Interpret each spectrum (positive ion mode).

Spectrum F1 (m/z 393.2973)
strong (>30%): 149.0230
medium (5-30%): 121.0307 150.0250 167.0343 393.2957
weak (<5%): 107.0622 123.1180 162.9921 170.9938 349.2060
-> Best ion formula, uncertain: C22H42NaO4+. This spectrum alone may not be enough to confirm it. RT 561 s.

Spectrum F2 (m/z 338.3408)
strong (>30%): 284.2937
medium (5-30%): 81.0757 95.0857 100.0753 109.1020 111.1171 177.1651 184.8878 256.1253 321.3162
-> Best ion formula, uncertain: C22H44NO+. RT 573 s.

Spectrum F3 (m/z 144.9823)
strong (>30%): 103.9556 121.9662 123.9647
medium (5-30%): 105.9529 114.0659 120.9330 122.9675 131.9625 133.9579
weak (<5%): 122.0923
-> Likely inorganic or metal-containing ion. RT 770 s.

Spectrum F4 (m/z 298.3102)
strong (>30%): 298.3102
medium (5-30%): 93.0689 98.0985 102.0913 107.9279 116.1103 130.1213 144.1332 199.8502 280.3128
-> Composition C19H40NO+; not identified further. RT 540 s.

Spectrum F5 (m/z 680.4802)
strong (>30%): 495.2651 [C30H40O4P+] 551.3287 [C34H48O4P+] 607.3870 [C38H56O4P+] 608.3908 663.4529 [C42H64O4P+] 664.4534
medium (5-30%): 439.2006 [C26H32O4P+] 440.2057 496.2660 552.3369 [C34H49O4P+•]
-> [M+NH4]+ of C42H63O4P, probably Tris(2,4-di-tert-butylphenyl)phosphate, CC(C)(C)c1ccc(OP(=O)(Oc2ccc(C(C)(C)C)cc2C(C)(C)C)Oc2ccc(C(C)(C)C)cc2C(C)(C)C)c(C(C)(C)C)c1. Likely class: Organic phosphoric acids and derivatives. RT 683 s.
Chance of each structure for C42H63O4P [M+NH4]+: Tris(2,4-di-tert-butylphenyl)phosphate, CC(C)(C)c1ccc(OP(=O)(Oc2ccc(C(C)(C)C)cc2C(C)(C)C)Oc2ccc(C(C)(C)C)cc2C(C)(C)C)c(C(C)(C)C)c1: 80%; not listed: 20%

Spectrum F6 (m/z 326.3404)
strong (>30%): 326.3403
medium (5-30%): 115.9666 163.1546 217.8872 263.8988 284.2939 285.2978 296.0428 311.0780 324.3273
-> Composition C21H44NO+; not identified further. This scan alone may not settle the call. RT 562 s.

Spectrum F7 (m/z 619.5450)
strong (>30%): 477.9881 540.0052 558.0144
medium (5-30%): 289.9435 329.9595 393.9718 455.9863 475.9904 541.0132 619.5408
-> Likely inorganic or metal-containing ion. RT 553 s.

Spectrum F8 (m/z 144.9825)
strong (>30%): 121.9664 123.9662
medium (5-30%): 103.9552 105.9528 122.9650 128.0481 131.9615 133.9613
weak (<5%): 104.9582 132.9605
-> Likely inorganic or metal-containing ion. RT 641 s.

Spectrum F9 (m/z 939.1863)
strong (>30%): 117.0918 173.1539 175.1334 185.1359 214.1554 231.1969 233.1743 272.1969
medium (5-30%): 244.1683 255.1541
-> By mass alone: 173.1539 C10H21O2+, 117.0918 C6H13O2+. RT 825 s.

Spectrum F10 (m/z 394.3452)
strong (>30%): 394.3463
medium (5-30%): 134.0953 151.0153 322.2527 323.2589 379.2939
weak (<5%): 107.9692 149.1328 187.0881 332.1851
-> Composition C28H44N+; not identified further. This scan alone may not settle the call. RT 598 s.

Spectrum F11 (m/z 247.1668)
strong (>30%): 124.0871 [C6H10N3+] 148.0860 [C8H10N3+]
medium (5-30%): 76.9569 80.9451 107.0603 [C6H7N2+] 120.0775 125.0923 139.0053 187.1234 189.1254
-> Composition C12H19N6+; not identified further. This scan alone may not settle the call. RT 598 s.

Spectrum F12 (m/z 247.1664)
strong (>30%): 124.0865 [C6H10N3+] 148.0851
medium (5-30%): 83.0601 [C4H7N2+] 107.0597 [C6H7N2+] 125.0934 136.0909 148.1101 165.1105 166.1210 233.0535
-> Best ion formula, uncertain: C12H19N6+. This scan alone may not settle the call. RT 565 s.

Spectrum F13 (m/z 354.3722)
strong (>30%): 284.2947 [C18H38NO+] 354.3724 [C23H48NO+ (precursor)]
medium (5-30%): 102.0898 158.1555 285.2969
weak (<5%): 86.0952 88.0750 [C4H10NO+] 116.1053 172.1682 [C10H22NO+] 313.3300
-> C23H48NO+; most likely C23H47NO as [M+H]+. No structure assigned. This scan alone may not settle the call. RT 584 s.
Chance of each structure for C23H47NO [M+H]+: amylamine-C18:0, CCCCCCCCCCCCCCCCCC(=O)NCCCCC: 6%; N-(3-methylbutyl)octadecanamide, CCCCCCCCCCCCCCCCCC(=O)NCCC(C)C: 6%; not listed: 88%

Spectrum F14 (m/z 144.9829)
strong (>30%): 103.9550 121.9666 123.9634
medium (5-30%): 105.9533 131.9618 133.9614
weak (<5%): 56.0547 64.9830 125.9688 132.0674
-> Likely inorganic or metal-containing ion. RT 841 s.

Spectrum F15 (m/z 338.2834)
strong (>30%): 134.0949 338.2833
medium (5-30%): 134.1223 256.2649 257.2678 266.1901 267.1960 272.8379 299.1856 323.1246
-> Best ion formula, uncertain: C24H36N+. RT 555 s.

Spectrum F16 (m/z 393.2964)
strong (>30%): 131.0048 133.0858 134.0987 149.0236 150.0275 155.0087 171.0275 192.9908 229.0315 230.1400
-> Best ion formula, uncertain: C22H42NaO4+. This spectrum alone may not be enough to confirm it. Some main peaks are unassigned, so the spectrum may be mixed. RT 596 s.

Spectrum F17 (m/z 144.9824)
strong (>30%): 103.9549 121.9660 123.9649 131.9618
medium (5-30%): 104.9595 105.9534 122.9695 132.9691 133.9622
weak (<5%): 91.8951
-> Likely inorganic or metal-containing ion. RT 608 s.

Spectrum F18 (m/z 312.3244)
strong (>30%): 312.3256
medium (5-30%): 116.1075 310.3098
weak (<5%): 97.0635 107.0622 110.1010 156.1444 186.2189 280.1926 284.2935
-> Best ion formula, uncertain: C20H42NO+. This scan alone may not settle the call. RT 549 s.

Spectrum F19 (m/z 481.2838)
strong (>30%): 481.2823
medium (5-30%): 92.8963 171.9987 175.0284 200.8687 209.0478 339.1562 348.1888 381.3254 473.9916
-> Best ion formula, uncertain: C28H43NaO3P+. This ion alone may not settle the call. RT 567 s.

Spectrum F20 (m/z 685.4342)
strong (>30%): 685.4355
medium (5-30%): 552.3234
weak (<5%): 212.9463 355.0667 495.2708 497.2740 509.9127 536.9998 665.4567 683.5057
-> Best ion formula, uncertain: C42H63NaO4P+. This ion alone may not settle the call. RT 682 s.

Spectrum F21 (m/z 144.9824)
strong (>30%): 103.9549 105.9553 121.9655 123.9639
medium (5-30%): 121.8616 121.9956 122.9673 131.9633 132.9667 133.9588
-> Likely inorganic or metal-containing ion. RT 578 s.

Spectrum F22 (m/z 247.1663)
strong (>30%): 124.0860 [C6H10N3+]
medium (5-30%): 111.9864 125.0890 125.8617 130.0668 135.1002 148.0895 162.0974 176.0427 245.0801
-> Best ion formula, uncertain: C12H19N6+. This scan alone may not settle the call. RT 533 s.

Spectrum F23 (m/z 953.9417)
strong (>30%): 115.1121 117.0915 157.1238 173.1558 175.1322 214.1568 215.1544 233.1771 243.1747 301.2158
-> By mass alone: 117.0915 C6H13O2+, 115.1121 C7H15O+. RT 699 s.

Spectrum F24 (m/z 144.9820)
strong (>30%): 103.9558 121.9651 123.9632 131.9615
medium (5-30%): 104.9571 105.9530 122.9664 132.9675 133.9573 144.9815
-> Likely inorganic or metal-containing ion. RT 738 s.

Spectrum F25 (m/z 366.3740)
strong (>30%): 284.2946 [C18H38NO+] 366.3724 [C24H48NO+ (precursor)]
medium (5-30%): 116.9912 134.9985 155.0013 156.1419 181.1565 267.2939 285.2962 361.7805
-> Composition C24H48NO+; not identified further. This scan alone may not settle the call. RT 592 s.

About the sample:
Instrument: maXis
Run type: blank
Method: maXis, positive mode
Study: 137 Standards maXis No Background Positive
Tags: 137 Standards, Calibration Curve
